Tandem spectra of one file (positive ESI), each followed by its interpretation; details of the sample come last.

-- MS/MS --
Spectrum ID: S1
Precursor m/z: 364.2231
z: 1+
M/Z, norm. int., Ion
70.0658, 36.4, C4H8N+
72.0815, 100.0, C4H10N+
110.0717, 32.7, C5H8N3+
120.0809, 40.7, C8H10N+
121.0650, 29.8, C8H9O+
171.1492, 37.5, C9H19N2O+
172.1530, 29.1, 
181.0972, 29.3, C9H13N2O2+
185.0709, 64.5, C11H9N2O+
189.9795, 25.4, 
Result: Tentative composition C19H30N3O4+. Observed at 8.1 min.
Ranked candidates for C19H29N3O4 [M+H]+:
  Val-Val-Phe, CC(C)C(N)C(=O)NC(C(=O)NC(Cc1ccccc1)C(=O)O)C(C)C (0.38)
  other (0.62)

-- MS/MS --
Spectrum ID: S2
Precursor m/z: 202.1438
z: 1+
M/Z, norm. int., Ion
81.0705, 34.4, C6H9+
93.0704, 39.0, C7H9+
95.0860, 42.2, C7H11+
107.0859, 91.5, C8H11+
121.1014, 72.6, C9H13+
149.0962, 57.4, C10H13O+
156.1383, 33.5, C9H18NO+
159.0441, 100.0, 
167.1067, 41.1, C10H15O2+
196.0281, 35.4, 
Result: The ion is C10H20NO3+. Observed at 8.1 min.

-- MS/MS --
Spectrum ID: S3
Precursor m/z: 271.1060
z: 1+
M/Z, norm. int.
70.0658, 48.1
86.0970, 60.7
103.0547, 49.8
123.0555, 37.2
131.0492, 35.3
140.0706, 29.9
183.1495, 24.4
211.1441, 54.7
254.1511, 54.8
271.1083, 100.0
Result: Fragments with one fitting formula: 140.0706 C7H10NO2+, 123.0555 C6H7N2O+, 103.0547 C8H7+, 86.0970 C5H12N+. Possible markers: 86.0970 (leucine or isoleucine immonium). Observed at 7.9 min.

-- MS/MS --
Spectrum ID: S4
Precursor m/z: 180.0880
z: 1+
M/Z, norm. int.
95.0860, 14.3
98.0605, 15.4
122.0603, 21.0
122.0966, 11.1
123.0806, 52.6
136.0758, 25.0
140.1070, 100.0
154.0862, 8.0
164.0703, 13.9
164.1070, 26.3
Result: Fragments with one fitting formula: 136.0758 C8H10NO+, 123.0806 C8H11O+, 122.0966 C8H12N+, 122.0603 C7H8NO+. Possible markers: 136.0758 (tyrosine immonium). Observed at 7.6 min.

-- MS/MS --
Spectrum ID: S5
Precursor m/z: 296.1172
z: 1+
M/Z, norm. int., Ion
135.0666, 100.0, C6H7N4+
166.0723, 15.7, C6H8N5O+
194.0495, 19.6, C7H8N5S+
212.0600, 13.1, C7H10N5OS+
232.1191, 39.1, C11H14N5O+
246.0807, 26.2, C11H12N5S+
248.0963, 12.6, C11H14N5S+
263.0834, 16.0, C11H13N5OS+•
278.1069, 78.0, C12H16N5OS+
296.1173, 57.5, C12H18N5O2S+ (precursor)
Result: Ion C12H18N5O2S+, likely [M+H]+ of C12H17N5O2S; structure open. Observed at 8.1 min.

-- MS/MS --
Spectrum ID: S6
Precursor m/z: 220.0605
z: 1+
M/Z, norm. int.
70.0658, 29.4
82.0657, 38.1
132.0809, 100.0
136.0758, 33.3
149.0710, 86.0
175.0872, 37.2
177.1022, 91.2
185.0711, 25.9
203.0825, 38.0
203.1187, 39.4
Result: Fragments with one fitting formula: 132.0809 C9H10N+, 82.0657 C5H8N+. Observed at 8.0 min.

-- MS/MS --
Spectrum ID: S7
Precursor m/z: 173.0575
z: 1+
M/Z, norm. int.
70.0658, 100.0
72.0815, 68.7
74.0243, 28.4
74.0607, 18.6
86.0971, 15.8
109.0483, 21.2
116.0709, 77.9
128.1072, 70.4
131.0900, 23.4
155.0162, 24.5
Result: Not annotated. Observed at 7.5 min.

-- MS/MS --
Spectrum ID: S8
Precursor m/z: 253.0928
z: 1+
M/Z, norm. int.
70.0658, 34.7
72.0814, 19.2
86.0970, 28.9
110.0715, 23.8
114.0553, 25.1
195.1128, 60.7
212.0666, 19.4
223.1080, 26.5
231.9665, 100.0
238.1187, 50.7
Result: Fragments with one fitting formula: 114.0553 C5H8NO2+, 110.0715 C5H8N3+. Possible markers: 110.0715 (histidine immonium). Observed at 7.3 min.

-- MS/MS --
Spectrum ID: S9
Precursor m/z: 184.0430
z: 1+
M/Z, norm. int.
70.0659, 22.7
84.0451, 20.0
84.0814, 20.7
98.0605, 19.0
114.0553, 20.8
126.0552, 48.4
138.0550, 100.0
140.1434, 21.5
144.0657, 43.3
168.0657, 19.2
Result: Fragments with one fitting formula: 138.0550 C7H8NO2+, 126.0552 C6H8NO2+, 98.0605 C5H8NO+. Observed at 7.3 min.

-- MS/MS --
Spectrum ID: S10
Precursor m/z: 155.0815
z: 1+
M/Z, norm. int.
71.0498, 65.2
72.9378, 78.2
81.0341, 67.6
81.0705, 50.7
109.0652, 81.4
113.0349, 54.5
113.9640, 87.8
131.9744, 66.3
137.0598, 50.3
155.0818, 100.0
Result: Ion C7H11N2O2+, likely [M+H]+ of C7H10N2O2; structure open. Observed at 7.3 min.

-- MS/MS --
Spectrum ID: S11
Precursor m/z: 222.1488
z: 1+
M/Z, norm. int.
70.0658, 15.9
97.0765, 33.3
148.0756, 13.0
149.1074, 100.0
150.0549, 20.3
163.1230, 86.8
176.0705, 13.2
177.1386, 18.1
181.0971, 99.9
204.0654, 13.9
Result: Tentative composition C13H20NO2+. Much of the strong signal is not assigned to this ion. Observed at 7.6 min.

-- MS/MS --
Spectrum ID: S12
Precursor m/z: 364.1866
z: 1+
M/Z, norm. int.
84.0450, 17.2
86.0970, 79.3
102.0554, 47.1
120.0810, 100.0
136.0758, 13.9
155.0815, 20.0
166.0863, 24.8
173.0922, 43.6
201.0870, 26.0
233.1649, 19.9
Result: Candidate ion formulas, none certain: C18H26N3O5+, score 0.58. If right, neutral C18H25N3O5, [M+H]+. Under C18H26N3O5+: fragment formulas: 233.1649 C14H21N2O+, 201.0870 C8H13N2O4+, 173.0922 C7H13N2O3+, 166.0863 C9H12NO2+, 155.0815 C7H11N2O2+, 136.0758 C8H10NO+, 120.0810 C8H10N+, 102.0554 C4H8NO2+, 86.0970 C5H12N+, 84.0450 C4H6NO+. Observed at 7.7 min.

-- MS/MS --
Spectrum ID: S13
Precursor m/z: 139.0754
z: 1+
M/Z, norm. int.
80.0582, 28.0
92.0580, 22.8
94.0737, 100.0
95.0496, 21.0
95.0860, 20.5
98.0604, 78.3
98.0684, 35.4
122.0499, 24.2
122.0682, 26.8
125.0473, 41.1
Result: Tentative composition C8H11O2+. Much of the strong signal is not assigned to this ion. Observed at 7.9 min.

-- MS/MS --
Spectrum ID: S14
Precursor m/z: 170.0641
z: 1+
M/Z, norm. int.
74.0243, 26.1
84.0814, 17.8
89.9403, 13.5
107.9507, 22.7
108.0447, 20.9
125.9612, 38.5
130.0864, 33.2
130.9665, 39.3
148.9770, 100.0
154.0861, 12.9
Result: Fragments with one fitting formula: 108.0447 C6H6NO+, 84.0814 C5H10N+. Possible markers: 84.0814 (lysine or pipecolate immonium). Observed at 7.5 min.

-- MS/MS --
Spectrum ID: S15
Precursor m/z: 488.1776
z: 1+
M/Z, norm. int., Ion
84.0450, 9.7, C4H6NO+
243.1239, 18.2, 
289.1293, 32.9, 
355.1400, 11.2, 
383.1349, 24.5, C19H19N4O5+
400.1613, 27.7, C19H22N5O5+
401.1454, 34.9, C19H21N4O6+
442.1719, 29.0, C21H24N5O6+
470.1669, 32.0, C22H24N5O7+
488.1774, 100.0, C22H26N5O8+ (precursor)
Result: Tentative composition C22H26N5O8+. Observed at 7.5 min.

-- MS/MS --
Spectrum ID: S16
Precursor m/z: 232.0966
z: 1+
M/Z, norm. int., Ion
91.0547, 24.6, C7H7+
100.0397, 20.2, C4H6NO2+
119.0493, 14.3, C8H7O+
121.0649, 20.0, C8H9O+
134.0601, 12.6, C8H8NO+
137.0597, 100.0, C8H9O2+
146.0603, 12.9, C9H8NO+
147.0635, 9.3, 
173.0709, 8.8, 
191.0814, 10.3, 
Result: Ion C13H14NO3+, likely [M+H]+ of C13H13NO3; structure open. Observed at 8.2 min.

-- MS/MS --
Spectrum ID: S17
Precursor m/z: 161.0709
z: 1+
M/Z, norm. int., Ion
79.0548, 43.5, C6H7+
91.0547, 29.7, C7H7+
93.0703, 35.1, C7H9+
105.0339, 33.6, C7H5O+
107.0858, 26.3, 
117.0701, 25.9, 
120.0810, 100.0, 
121.0649, 24.6, C8H9O+
122.0602, 92.6, C7H8NO+
135.0804, 42.9, 
Result: Tentative composition C9H9N2O+. Observed at 8.2 min.

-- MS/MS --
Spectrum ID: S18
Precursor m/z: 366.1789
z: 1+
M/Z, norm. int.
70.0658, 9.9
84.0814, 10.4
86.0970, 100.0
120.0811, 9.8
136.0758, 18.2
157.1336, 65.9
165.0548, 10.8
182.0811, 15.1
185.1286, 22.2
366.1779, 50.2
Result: Candidate ion formulas, none certain: C14H29N3O6P+, score 0.23. Fragments with one fitting formula: 157.1336 C8H17N2O+, 136.0758 C8H10NO+, 120.0811 C8H10N+, 86.0970 C5H12N+. Possible markers: 136.0758 (tyrosine immonium), 86.0970 (leucine or isoleucine immonium). Observed at 7.8 min.

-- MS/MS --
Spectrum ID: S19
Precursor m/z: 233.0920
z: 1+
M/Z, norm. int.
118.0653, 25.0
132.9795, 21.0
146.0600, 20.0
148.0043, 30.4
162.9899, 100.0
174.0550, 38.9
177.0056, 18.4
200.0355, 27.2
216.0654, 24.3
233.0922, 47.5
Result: Tentative composition C12H13N2O3+. Observed at 7.7 min.

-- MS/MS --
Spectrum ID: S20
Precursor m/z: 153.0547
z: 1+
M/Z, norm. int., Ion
79.0548, 30.7, C6H7+
81.0704, 14.9, C6H9+
97.0652, 14.6, C6H9O+
109.0763, 16.6, 
111.0442, 18.9, C6H7O2+
123.0918, 14.3, 
125.0235, 22.2, C6H5O3+
125.0598, 95.4, C7H9O2+
135.0916, 100.0, 
153.0543, 36.6, C8H9O3+ (precursor)
Result: Ion C8H9O3+, likely [M+H]+ of C8H8O3; structure open. Observed at 8.1 min.
Ranked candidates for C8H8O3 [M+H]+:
  Tetrahydrophthalic anhydride, O=C1OC(=O)C2CC=CCC12 (0.10)
  3-methyl-5-(2-oxopropylidene)furan-2-one, CC(=O)C=C1C=C(C)C(=O)O1 (0.03)
  other (0.87)

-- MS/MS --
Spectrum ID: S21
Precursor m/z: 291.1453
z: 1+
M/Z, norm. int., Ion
70.0658, 24.7, C4H8N+
75.0269, 35.4, 
84.0813, 34.4, C5H10N+
120.0810, 50.6, C8H10N+
130.0652, 24.6, C9H8N+
130.0864, 29.2, C6H12NO2+
136.0757, 27.6, C8H10NO+
162.0553, 34.8, C9H8NO2+
163.0897, 40.9, 
164.0932, 100.0, 
Result: Tentative composition C14H19N4O3+. Another ion of the same compound would help confirm this. Observed at 8.2 min.

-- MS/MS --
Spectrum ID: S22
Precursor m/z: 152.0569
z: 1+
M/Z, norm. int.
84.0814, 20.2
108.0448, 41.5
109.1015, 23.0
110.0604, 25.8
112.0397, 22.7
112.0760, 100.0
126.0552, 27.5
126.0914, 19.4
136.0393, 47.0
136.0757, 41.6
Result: Tentative composition C5H6N5O+. The call may need more than this one scan. Much of the strong signal is not assigned to this ion. Observed at 7.5 min.

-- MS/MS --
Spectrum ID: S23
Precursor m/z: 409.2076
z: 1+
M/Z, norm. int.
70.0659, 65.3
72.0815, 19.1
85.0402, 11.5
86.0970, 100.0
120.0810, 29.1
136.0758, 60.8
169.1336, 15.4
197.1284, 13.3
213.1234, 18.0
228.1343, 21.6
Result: Fragments with one fitting formula: 169.1336 C9H17N2O+, 136.0758 C8H10NO+, 120.0810 C8H10N+, 86.0970 C5H12N+, 85.0402 C3H5N2O+. Possible markers: 136.0758 (tyrosine immonium), 120.0810 (phenylalanine immonium), 86.0970 (leucine or isoleucine immonium). Observed at 7.6 min.

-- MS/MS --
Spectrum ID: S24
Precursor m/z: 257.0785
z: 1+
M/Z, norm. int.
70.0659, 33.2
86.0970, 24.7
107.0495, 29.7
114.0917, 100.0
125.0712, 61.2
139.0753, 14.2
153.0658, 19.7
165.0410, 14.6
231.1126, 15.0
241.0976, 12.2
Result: Fragments with one fitting formula: 165.0410 C6H5N4O2+, 153.0658 C7H9N2O2+, 125.0712 C6H9N2O+, 114.0917 C6H12NO+, 107.0495 C7H7O+, 86.0970 C5H12N+. Possible markers: 86.0970 (leucine or isoleucine immonium). Observed at 8.0 min.

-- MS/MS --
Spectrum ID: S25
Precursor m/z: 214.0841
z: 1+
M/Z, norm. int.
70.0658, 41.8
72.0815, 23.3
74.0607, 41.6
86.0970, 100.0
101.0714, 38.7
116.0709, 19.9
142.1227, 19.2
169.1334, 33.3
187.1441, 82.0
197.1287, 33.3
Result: Tentative composition C11H13NNaO2+. Another ion of the same compound would help confirm this. Observed at 7.6 min.

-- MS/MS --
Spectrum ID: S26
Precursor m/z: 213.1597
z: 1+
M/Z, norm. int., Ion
70.0658, 25.4, C4H8N+
72.0815, 19.1, C4H10N+
82.0658, 9.6, C5H8N+
85.0402, 11.7, C3H5N2O+
99.0921, 29.9, C5H11N2+
116.0709, 42.5, C5H10NO2+
127.0868, 100.0, C6H11N2O+
155.0815, 21.2, C7H11N2O2+
173.0922, 20.0, 
197.0922, 83.8, 
Result: Tentative composition C11H21N2O2+. Observed at 7.3 min.

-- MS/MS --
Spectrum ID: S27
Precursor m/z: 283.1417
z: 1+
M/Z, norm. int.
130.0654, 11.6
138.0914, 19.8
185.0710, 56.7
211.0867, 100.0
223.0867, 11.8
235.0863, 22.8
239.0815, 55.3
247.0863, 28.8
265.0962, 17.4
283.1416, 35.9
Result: Fragments with one fitting formula: 138.0914 C8H12NO+, 130.0654 C9H8N+. Observed at 8.0 min.

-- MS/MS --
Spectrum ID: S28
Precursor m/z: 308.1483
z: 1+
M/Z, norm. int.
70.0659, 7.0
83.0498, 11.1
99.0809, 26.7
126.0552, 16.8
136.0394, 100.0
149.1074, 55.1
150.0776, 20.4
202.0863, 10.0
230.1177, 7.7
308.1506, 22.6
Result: Fragments with one fitting formula: 150.0776 C6H8N5+, 149.1074 C9H13N2+, 126.0552 C6H8NO2+, 99.0809 C6H11O+. Observed at 8.1 min.

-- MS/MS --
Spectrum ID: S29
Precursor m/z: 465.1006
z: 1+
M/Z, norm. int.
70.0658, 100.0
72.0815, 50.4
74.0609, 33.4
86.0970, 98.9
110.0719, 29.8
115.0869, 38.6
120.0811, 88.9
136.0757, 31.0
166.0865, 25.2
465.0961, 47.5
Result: Fragments with one fitting formula: 166.0865 C9H12NO2+, 136.0757 C8H10NO+, 120.0811 C8H10N+, 115.0869 C5H11N2O+, 86.0970 C5H12N+. Possible markers: 136.0757 (tyrosine immonium), 120.0811 (phenylalanine immonium), 86.0970 (leucine or isoleucine immonium). Observed at 7.8 min.

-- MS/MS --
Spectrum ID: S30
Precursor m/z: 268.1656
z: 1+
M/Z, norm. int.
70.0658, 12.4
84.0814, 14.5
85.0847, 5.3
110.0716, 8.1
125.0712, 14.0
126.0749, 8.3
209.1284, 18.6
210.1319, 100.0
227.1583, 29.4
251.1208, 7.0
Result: Tentative composition C13H22N3O3+. Another ion of the same compound would help confirm this. Much of the strong signal is not assigned to this ion. Observed at 7.9 min.

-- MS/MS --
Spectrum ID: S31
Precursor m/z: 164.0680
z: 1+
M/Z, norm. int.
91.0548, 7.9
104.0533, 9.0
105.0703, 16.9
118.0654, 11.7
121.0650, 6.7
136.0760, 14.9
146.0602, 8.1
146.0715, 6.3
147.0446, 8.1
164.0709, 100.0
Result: No annotation. Observed at 7.7 min.

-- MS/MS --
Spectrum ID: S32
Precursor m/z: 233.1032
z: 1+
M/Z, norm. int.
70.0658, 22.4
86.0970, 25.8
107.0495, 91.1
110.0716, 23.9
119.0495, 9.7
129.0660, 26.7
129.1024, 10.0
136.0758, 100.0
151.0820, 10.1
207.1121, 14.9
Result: Candidate ion formulas, none certain: C11H13N4O2+, score 0.86. If right, neutral C11H12N4O2, [M+H]+. Under C11H13N4O2+: fragments: 136.0758 C8H10NO+, 129.0660 C5H9N2O2+, 119.0495 C8H7O+, 110.0716 C5H8N3+, 107.0495 C7H7O+, 70.0658 C4H8N+. Observed at 7.4 min.

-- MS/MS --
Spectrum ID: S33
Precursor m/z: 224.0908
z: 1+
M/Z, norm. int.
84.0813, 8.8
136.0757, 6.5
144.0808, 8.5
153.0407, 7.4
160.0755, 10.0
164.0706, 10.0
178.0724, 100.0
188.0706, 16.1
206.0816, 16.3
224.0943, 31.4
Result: Tentative composition C11H14NO4+. This scan alone may not settle the call. Observed at 7.6 min.

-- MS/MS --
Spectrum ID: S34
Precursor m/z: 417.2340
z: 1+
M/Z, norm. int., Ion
70.0658, 36.0, C4H8N+
72.0815, 56.6, C4H10N+
74.0608, 36.0, C3H8NO+
116.0709, 100.0, C5H10NO2+
117.0744, 30.7, 
183.1128, 27.4, C9H15N2O2+
199.1079, 35.6, C9H15N2O3+
200.1116, 34.7, 
217.1185, 29.2, C9H17N2O4+
285.1637, 30.0, 
Result: Tentative composition C18H33N4O7+. Observed at 7.3 min.

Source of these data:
Source: Streptomyces sp. 11-1-2
MS platform: Q Exactive
Medium: yeast extract-malt extract-starch agar
Time: 14 days
Strain: 11-1-2
Material: agar culture ethyl acetate extract
Genotype: wild type
Dataset: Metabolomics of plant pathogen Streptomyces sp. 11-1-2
Tags: Streptomyces, Phytotoxin, Plant pathogen, metabolomics
